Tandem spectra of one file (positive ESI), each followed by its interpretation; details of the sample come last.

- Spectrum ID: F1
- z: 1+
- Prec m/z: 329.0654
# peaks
m=301.070 h=100 = C16H13O6+ (loss of CO)
m=245.080 h=29 = C14H13O4+ (loss of C3O3)
m=283.059 h=29 = C16H11O5+ (loss of CH2O2)
m=205.049 h=21 = C11H9O4+
m=257.079 h=13 = C15H13O4+ (loss of C2O3)
m=227.071 h=12 = C14H11O3+
m=273.075 h=12 = C15H13O5+ (loss of C2O2)
m=202.061 h=12
m=246.926 h=11
m=86.098 h=6
m=127.986 h=6
m=233.010 h=3
-> C17H13O7+; most likely C17H12O7 as [M+H]+. No structure assigned. Eluted at 1.3 min.

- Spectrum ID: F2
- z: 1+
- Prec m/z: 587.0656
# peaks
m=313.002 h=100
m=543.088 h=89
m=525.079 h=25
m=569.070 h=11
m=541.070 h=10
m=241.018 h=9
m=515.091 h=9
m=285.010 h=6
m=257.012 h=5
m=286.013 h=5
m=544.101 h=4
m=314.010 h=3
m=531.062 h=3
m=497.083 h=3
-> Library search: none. Candidate ion formulas, none certain: C18H25N2O16P2+ (91% of fragment height). Eluted at 1.5 min.

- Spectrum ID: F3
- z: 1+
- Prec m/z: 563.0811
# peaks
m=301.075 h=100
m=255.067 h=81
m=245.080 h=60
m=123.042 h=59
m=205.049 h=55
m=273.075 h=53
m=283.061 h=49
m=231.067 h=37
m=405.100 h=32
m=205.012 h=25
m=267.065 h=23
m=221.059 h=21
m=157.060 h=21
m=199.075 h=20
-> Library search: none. Candidate ion formulas, none certain: C28H19O13+ (96% of fragment height). Eluted at 1.6 min.

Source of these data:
Organism or sample type: Penicillium phoeniceum
Acquired on: 6545 Q-TOF LC/MS
Study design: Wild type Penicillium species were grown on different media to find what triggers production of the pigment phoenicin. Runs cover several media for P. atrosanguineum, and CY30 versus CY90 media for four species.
Strain: CBS 249.31
Extract: diluted in acetonitrile
Genotype: wild type
Medium: CY90
Time: 11 days
Title: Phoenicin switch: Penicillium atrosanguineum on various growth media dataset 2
